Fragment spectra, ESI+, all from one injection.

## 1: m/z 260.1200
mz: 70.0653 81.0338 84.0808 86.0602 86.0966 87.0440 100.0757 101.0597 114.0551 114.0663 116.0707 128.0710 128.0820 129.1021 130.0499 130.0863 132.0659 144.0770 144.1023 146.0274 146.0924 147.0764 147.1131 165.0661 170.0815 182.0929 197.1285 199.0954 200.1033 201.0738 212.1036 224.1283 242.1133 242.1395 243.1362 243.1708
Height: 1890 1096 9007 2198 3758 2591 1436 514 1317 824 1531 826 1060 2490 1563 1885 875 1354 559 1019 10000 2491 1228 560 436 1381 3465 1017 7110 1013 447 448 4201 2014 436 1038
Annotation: Small ions: 147.1131 C6H15N2O2+, 147.0764 C5H11N2O3+, 146.0924 C5H12N3O2+, 130.0863 C6H12NO2+, 129.1021 C6H13N2O+, 116.0707 C5H10NO2+, 101.0597 C5H9O2+, 100.0757 C5H10NO+, 87.0440 C4H7O2+, 86.0602 C4H8NO+, 70.0653 C4H8N+. No formula scored well. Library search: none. Eluted at 0.4 min.

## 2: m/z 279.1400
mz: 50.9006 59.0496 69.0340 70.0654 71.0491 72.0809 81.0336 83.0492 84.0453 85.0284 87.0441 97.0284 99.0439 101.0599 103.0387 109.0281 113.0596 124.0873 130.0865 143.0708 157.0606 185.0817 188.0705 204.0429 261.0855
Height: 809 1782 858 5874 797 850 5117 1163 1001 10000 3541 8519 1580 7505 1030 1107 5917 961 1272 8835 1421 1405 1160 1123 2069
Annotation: Small ions: 113.0596 C6H9O2+, 109.0281 C6H5O2+, 101.0599 C5H9O2+, 99.0439 C5H7O2+, 97.0284 C5H5O2+, 87.0441 C4H7O2+, 85.0284 C4H5O2+, 83.0492 C5H7O+, 81.0336 C5H5O+, 72.0809 C4H10N+, 71.0491 C4H7O+, 70.0654 C4H8N+, 69.0340 C4H5O+, 59.0496 C3H7O+. No formula scored well. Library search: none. Eluted at 0.5 min.

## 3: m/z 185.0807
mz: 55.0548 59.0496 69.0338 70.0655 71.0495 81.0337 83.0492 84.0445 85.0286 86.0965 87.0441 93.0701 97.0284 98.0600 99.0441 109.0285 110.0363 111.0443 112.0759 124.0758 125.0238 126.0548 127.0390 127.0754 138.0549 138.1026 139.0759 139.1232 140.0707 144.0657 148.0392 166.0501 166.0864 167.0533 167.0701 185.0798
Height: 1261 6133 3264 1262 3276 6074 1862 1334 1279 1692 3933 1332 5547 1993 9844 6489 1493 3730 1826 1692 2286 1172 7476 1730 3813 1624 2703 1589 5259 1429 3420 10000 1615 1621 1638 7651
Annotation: Precursor loses H2O to 167.0701, CH2O2 to 139.0759. Small ions: 144.0657 C6H10NO3+, 140.0707 C7H10NO2+, 139.0759 C8H11O2+, 138.0549 C7H8NO2+, 127.0754 C7H11O2+, 127.0390 C6H7O3+, 126.0548 C6H8NO2+, 125.0238 C6H5O3+, 124.0758 C7H10NO+, 112.0759 C6H10NO+, 111.0443 C6H7O2+, 109.0285 C6H5O2+, 99.0441 C5H7O2+, 97.0284 C5H5O2+, 93.0701 C7H9+, 87.0441 C4H7O2+, 85.0286 C4H5O2+, 83.0492 C5H7O+, 81.0337 C5H5O+, 71.0495 C4H7O+, 69.0338 C4H5O+, 59.0496 C3H7O+, 55.0548 C4H7+. No formula scored well. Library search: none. Eluted at 0.4 min.

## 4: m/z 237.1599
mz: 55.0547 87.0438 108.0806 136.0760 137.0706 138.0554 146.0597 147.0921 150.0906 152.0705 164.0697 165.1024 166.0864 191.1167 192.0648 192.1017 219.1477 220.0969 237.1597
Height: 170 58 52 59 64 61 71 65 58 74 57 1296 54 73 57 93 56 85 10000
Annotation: Composition C13H21N2O2+; not identified further. A better scan would help confirm this. Estimated probability 0.92. Eluted at 0.4 min.
Fragment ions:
  m/z 55.0547 C4H7+
  m/z 87.0438 C4H7O2+
  m/z 108.0806 C7H10N+
  m/z 136.0760 C8H10NO+
  m/z 137.0706 C7H9N2O+
  m/z 138.0554 C7H8NO2+ (C6H13N lost)
  m/z 147.0921 C9H11N2+ (C4H10O2 lost)
  m/z 150.0906 C9H12NO+ (C4H9NO lost)
  m/z 152.0705 C8H10NO2+ (C5H11N lost)
  m/z 164.0697 C9H10NO2+ (C4H11N lost)
  m/z 165.1024 C9H13N2O+ (C4H8O lost)
  m/z 166.0864 C9H12NO2+ (C4H9N lost)
  m/z 192.1017 C11H14NO2+ (C2H7N lost)
  m/z 237.1597 C13H21N2O2+ precursor

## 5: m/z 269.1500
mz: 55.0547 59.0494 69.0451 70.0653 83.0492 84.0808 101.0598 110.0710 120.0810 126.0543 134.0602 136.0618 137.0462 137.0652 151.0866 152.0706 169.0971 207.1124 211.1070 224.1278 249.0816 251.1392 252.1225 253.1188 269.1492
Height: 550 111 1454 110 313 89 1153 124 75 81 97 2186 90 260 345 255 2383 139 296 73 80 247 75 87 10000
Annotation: Ion formula probably C13H21N2O4+. This ion alone may not settle the call. Estimated probability 0.57. Eluted at 0.5 min.
Fragment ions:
  m/z 55.0547 C4H7+
  m/z 59.0494 C3H7O+
  m/z 69.0451 C3H5N2+
  m/z 70.0653 C4H8N+
  m/z 83.0492 C5H7O+
  m/z 101.0598 C5H9O2+
  m/z 134.0602 C8H8NO+
  m/z 151.0866 C8H11N2O+
  m/z 152.0706 C8H10NO2+
  m/z 169.0971 C8H13N2O2+
  m/z 207.1124 C11H15N2O2+ (C2H6O2 lost)
  m/z 211.1070 C10H15N2O3+ (C3H6O lost)
  m/z 251.1392 C13H19N2O3+ (H2O lost)
  m/z 269.1492 C13H21N2O4+ precursor

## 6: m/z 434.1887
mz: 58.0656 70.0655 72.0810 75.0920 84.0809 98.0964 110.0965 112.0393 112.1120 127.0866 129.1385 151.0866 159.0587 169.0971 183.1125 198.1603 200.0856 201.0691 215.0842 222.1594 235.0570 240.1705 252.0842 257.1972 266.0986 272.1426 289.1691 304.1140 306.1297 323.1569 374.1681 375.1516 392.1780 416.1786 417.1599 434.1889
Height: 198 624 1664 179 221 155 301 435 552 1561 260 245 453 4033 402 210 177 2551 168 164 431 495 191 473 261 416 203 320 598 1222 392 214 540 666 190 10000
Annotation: C17H32N5O4S2+; most likely C17H31N5O4S2 as [M+H]+. No structure assigned. Estimated probability 0.87. Eluted at 0.4 min.
Fragment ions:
  m/z 58.0656 C3H8N+
  m/z 70.0655 C4H8N+
  m/z 72.0810 C4H10N+
  m/z 75.0920 C3H11N2+
  m/z 84.0809 C5H10N+
  m/z 110.0965 C7H12N+
  m/z 112.0393 C5H6NO2+
  m/z 112.1120 C7H14N+
  m/z 127.0866 C6H11N2O+
  m/z 129.1385 C7H17N2+
  m/z 151.0866 C8H11N2O+
  m/z 159.0587 C6H11N2OS+
  m/z 169.0971 C8H13N2O2+
  m/z 183.1125 C9H15N2O2+
  m/z 198.1603 C10H20N3O+
  m/z 200.0856 C8H14N3OS+
  m/z 215.0842 C9H15N2O2S+
  m/z 222.1594 C12H20N3O+
  m/z 240.1705 C12H22N3O2+
  m/z 257.1972 C12H25N4O2+
  m/z 266.0986 C9H20N3O2S2+
  m/z 272.1426 C12H22N3O2S+
  m/z 289.1691 C12H25N4O2S+
  m/z 304.1140 C12H22N3O2S2+
  m/z 306.1297 C12H24N3O2S2+
  m/z 323.1569 C12H27N4O2S2+
  m/z 374.1681 C15H28N5O2S2+ (C2H4O2 lost)
  m/z 375.1516 C15H27N4O3S2+ (C2H5NO lost)
  m/z 392.1780 C15H30N5O3S2+ (C2H2O lost)
  m/z 416.1786 C17H30N5O3S2+ (H2O lost)
  m/z 434.1889 C17H32N5O4S2+ precursor

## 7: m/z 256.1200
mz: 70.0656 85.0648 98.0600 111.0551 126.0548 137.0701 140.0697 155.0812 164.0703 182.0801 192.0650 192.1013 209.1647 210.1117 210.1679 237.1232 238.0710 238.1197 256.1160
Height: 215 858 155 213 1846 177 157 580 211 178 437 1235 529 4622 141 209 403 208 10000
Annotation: Small ions: 85.0648 C5H9O+. No formula scored well. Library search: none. Eluted at 0.5 min.

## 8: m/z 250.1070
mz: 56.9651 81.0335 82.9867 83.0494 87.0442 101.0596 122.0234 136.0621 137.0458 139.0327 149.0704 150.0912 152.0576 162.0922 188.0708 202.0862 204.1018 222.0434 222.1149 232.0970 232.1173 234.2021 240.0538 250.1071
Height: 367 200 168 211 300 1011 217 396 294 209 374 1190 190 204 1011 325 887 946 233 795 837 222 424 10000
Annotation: C13H16NO4+; most likely C13H15NO4 as [M+H]+. No structure assigned. Estimated probability 0.77. Eluted at 0.5 min.
Fragment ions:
  m/z 81.0335 C5H5O+
  m/z 83.0494 C5H7O+
  m/z 87.0442 C4H7O2+
  m/z 101.0596 C5H9O2+
  m/z 122.0234 C6H4NO2+
  m/z 150.0912 C9H12NO+
  m/z 162.0922 C10H12NO+ (C3H4O3 lost)
  m/z 188.0708 C11H10NO2+ (C2H6O2 lost)
  m/z 202.0862 C12H12NO2+ (CH4O2 lost)
  m/z 204.1018 C12H14NO2+ (CH2O2 lost)
  m/z 232.0970 C13H14NO3+ (H2O lost)
  m/z 250.1071 C13H16NO4+ precursor

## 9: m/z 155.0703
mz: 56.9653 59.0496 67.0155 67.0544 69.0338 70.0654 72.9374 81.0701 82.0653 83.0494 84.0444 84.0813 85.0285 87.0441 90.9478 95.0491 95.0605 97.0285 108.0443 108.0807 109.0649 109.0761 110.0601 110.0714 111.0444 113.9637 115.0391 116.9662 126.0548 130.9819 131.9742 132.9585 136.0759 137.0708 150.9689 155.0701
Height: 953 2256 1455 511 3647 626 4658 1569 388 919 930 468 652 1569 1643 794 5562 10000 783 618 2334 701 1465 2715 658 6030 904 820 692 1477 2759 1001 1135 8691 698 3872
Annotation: Ion formula probably C8H11O3+. Eluted at 0.4 min.

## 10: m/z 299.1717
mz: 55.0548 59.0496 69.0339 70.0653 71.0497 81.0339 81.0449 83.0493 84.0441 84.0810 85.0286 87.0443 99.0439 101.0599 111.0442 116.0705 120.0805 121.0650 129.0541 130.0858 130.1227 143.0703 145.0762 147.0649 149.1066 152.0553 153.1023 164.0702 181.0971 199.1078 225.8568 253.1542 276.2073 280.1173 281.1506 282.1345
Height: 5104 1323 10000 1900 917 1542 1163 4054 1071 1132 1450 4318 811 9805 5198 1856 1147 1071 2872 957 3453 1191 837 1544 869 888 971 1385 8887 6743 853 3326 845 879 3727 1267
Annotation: Ion formula probably C13H23N4O4+. A better scan would help confirm this. Estimated probability 0.64. Eluted at 0.4 min.
Fragment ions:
  m/z 55.0548 C4H7+
  m/z 59.0496 C3H7O+
  m/z 69.0339 C4H5O+
  m/z 70.0653 C4H8N+
  m/z 71.0497 C4H7O+
  m/z 81.0339 C5H5O+
  m/z 81.0449 C4H5N2+
  m/z 83.0493 C5H7O+
  m/z 84.0441 C4H6NO+
  m/z 84.0810 C5H10N+
  m/z 85.0286 C4H5O2+
  m/z 87.0443 C4H7O2+
  m/z 99.0439 C5H7O2+
  m/z 101.0599 C5H9O2+
  m/z 111.0442 C6H7O2+
  m/z 116.0705 C5H10NO2+
  m/z 120.0805 C8H10N+
  m/z 121.0650 C8H9O+
  m/z 129.0541 C6H9O3+
  m/z 130.0858 C6H12NO2+
  m/z 130.1227 C7H16NO+
  m/z 143.0703 C7H11O3+
  m/z 145.0762 C9H9N2+
  m/z 147.0649 C6H11O4+
  m/z 149.1066 C9H13N2+
  m/z 153.1023 C8H13N2O+
  m/z 164.0702 C9H10NO2+
  m/z 181.0971 C9H13N2O2+
  m/z 199.1078 C9H15N2O3+

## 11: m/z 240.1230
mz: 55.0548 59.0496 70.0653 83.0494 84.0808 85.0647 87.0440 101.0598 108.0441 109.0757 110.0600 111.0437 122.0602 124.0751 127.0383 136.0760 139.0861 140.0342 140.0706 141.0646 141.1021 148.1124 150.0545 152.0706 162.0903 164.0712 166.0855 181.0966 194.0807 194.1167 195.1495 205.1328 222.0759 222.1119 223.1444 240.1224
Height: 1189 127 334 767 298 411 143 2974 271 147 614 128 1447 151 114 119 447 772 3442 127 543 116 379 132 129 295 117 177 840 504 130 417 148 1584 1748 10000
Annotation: Composition C12H18NO4+; not identified further. A better scan would help confirm this. Estimated probability 0.97. Eluted at 0.4 min.
Fragment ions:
  m/z 55.0548 C4H7+
  m/z 70.0653 C4H8N+
  m/z 83.0494 C5H7O+
  m/z 84.0808 C5H10N+
  m/z 85.0647 C5H9O+
  m/z 87.0440 C4H7O2+
  m/z 101.0598 C5H9O2+
  m/z 108.0441 C6H6NO+
  m/z 110.0600 C6H8NO+
  m/z 122.0602 C7H8NO+
  m/z 124.0751 C7H10NO+
  m/z 140.0342 C6H6NO3+
  m/z 140.0706 C7H10NO2+
  m/z 150.0545 C8H8NO2+ (C4H10O2 lost)
  m/z 164.0712 C9H10NO2+ (C3H8O2 lost)
  m/z 194.0807 C10H12NO3+ (C2H6O lost)
  m/z 194.1167 C11H16NO2+ (CH2O2 lost)
  m/z 222.1119 C12H16NO3+ (H2O lost)
  m/z 240.1224 C12H18NO4+ precursor

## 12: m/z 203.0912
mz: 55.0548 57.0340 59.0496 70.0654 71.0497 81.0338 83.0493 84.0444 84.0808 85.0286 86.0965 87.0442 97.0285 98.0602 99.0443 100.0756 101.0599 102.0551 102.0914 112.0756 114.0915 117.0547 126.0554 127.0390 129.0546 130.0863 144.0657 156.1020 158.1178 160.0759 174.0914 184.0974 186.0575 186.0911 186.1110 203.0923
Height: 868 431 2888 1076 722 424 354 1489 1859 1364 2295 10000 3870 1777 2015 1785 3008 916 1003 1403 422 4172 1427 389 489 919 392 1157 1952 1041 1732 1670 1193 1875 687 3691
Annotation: Small ions: 130.0863 C6H12NO2+, 126.0554 C6H8NO2+, 117.0547 C5H9O3+, 112.0756 C6H10NO+, 101.0599 C5H9O2+, 100.0756 C5H10NO+, 99.0443 C5H7O2+, 98.0602 C5H8NO+, 97.0285 C5H5O2+, 87.0442 C4H7O2+, 85.0286 C4H5O2+, 84.0808 C5H10N+, 84.0444 C4H6NO+, 71.0497 C4H7O+, 70.0654 C4H8N+, 59.0496 C3H7O+, 55.0548 C4H7+. No formula scored well. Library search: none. Eluted at 0.5 min.

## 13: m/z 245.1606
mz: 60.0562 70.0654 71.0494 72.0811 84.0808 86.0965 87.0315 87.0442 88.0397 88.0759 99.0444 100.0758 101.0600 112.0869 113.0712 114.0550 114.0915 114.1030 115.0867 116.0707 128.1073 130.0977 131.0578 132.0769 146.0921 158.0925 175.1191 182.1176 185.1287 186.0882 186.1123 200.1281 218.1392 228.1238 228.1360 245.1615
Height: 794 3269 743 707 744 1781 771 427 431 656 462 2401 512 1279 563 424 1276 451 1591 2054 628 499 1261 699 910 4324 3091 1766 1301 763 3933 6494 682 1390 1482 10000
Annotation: [M+H]+ of C10H20N4O3; a weak lead is C4:0 N-Acyl Arginine, CCCC(=O)NC(CCCNC(=N)N)C(=O)O or something close to it. The candidate was generated in silico. Estimated probability 0.74. Eluted at 0.4 min.
Possible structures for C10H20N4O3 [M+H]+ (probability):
  C4:0 N-Acyl Arginine, CCCC(=O)NC(CCCNC(=N)N)C(=O)O (in silico), p=0.74
  something else, p=0.26
Fragment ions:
  m/z 70.0654 C4H8N+
  m/z 71.0494 C4H7O+
  m/z 72.0811 C4H10N+
  m/z 84.0808 C5H10N+
  m/z 86.0965 C5H12N+
  m/z 87.0442 C4H7O2+
  m/z 88.0397 C3H6NO2+
  m/z 88.0759 C4H10NO+
  m/z 99.0444 C5H7O2+
  m/z 100.0758 C5H10NO+
  m/z 101.0600 C5H9O2+
  m/z 112.0869 C5H10N3+
  m/z 113.0712 C5H9N2O+
  m/z 114.0550 C5H8NO2+
  m/z 114.0915 C6H12NO+
  m/z 114.1030 C5H12N3+
  m/z 115.0867 C5H11N2O+
  m/z 116.0707 C5H10NO2+
  m/z 128.1073 C7H14NO+
  m/z 130.0977 C5H12N3O+
  m/z 132.0769 C4H10N3O2+
  m/z 146.0921 C5H12N3O2+ (C5H9NO lost)
  m/z 158.0925 C6H12N3O2+ (C4H9NO lost)
  m/z 175.1191 C6H15N4O2+ (C4H6O lost)
  m/z 185.1287 C9H17N2O2+ (CH4N2O lost)
  m/z 186.0882 C7H12N3O3+ (C3H9N lost)
  m/z 186.1123 C9H16NO3+ (CH5N3 lost)
  m/z 245.1615 C10H21N4O3+ precursor

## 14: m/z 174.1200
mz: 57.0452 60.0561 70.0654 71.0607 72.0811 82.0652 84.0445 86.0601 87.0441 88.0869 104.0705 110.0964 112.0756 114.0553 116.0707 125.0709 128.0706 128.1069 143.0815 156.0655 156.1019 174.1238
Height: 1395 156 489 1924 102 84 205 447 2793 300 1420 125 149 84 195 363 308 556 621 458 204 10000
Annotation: No formula scored well. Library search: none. Eluted at 0.4 min.

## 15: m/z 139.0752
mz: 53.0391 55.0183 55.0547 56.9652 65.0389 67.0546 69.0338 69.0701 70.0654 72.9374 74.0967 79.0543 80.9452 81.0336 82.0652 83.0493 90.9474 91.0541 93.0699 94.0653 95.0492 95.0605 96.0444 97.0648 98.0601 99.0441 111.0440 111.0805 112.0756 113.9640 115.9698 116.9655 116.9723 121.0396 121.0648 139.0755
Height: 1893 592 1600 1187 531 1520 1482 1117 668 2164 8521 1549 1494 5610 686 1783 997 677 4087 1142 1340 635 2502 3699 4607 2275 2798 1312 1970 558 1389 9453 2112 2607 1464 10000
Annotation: Composition C8H11O2+; not identified further. A better scan would help confirm this. Eluted at 0.5 min.

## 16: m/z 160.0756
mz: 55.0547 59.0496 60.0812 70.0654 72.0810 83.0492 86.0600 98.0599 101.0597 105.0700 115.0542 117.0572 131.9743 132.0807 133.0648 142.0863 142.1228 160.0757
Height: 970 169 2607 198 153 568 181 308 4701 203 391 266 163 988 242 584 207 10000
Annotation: C10H10NO+; most likely C10H9NO as [M+H]+. No structure assigned. Eluted at 0.5 min.

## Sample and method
Species: Homo sapiens
Instrument: Q Exactive
Study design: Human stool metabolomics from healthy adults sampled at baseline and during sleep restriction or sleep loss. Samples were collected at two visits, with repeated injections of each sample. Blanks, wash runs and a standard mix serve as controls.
Treatment: sleep restriction/sleep loss
Material: stool
Time: visit 2
Method: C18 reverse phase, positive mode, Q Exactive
Extract: ethanol-water (9:1)
Title: ONR Primary - Stool
Keywords: metabolomics, GNPS, Humans, Sleep
